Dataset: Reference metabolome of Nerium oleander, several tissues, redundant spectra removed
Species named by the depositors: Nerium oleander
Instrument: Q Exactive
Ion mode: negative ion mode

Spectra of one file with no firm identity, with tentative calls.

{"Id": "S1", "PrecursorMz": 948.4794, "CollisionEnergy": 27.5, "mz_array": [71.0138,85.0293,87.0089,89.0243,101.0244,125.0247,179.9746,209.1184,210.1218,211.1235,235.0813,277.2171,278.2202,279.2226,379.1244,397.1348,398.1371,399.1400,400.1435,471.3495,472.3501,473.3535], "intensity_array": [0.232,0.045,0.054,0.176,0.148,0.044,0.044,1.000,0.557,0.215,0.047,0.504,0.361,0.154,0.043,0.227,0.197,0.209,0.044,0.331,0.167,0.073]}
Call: Small ions: 101.0244 C4H5O3-, 89.0243 C3H5O3-, 87.0089 C3H3O3-, 71.0138 C3H3O2-. Often a marker: 89.0243 (lactate); isomers are possible. No formula scored well. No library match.

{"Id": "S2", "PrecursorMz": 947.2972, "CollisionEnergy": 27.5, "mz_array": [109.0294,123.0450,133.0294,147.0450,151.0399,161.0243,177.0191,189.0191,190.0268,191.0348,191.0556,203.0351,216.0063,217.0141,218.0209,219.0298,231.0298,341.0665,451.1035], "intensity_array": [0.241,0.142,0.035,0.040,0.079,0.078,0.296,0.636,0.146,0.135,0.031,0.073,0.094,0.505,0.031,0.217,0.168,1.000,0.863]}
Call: Ion formula probably C48H51O20-.
Peak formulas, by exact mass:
- 109.0294 C6H5O2-
- 123.0450 C7H7O2-
- 147.0450 C9H7O2-
- 151.0399 C8H7O3-
- 161.0243 C9H5O3-
- 177.0191 C9H5O4-
- 190.0268 C10H6O4-•
- 191.0348 C10H7O4-
- 203.0351 C11H7O4-
- 219.0298 C11H7O5-
- 231.0298 C12H7O5-
- 341.0665 C18H13O7-
- 451.1035 C24H19O9-

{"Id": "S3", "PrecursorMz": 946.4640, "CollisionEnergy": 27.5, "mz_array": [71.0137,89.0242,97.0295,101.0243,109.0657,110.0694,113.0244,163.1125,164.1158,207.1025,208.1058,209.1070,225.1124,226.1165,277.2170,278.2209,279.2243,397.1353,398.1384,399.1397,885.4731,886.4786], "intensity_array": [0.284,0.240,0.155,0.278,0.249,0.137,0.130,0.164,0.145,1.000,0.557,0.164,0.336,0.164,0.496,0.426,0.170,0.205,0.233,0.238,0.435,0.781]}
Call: Small ions: 163.1125 C11H15O-, 113.0244 C5H5O3-, 109.0657 C7H9O-, 101.0243 C4H5O3-, 97.0295 C5H5O2-, 89.0242 C3H5O3-, 71.0137 C3H3O2-. Often a marker: 89.0242 (lactate); isomers are possible. No formula scored well. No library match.
